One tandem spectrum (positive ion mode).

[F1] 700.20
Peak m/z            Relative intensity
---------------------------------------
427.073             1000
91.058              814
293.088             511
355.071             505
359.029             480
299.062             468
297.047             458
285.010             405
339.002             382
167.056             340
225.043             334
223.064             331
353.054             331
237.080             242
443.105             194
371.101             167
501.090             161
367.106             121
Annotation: Unassigned. tR 708 s.

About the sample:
Source given for the study: environmental samples
MS platform: Q Exactive
Study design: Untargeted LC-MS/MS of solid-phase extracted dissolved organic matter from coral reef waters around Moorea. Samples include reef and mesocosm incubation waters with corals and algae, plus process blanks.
Sample: setting: coral reef, Moorea; material: reef seawater dissolved organic matter (PPL extract); extract: solid-phase extraction (PPL)
Study: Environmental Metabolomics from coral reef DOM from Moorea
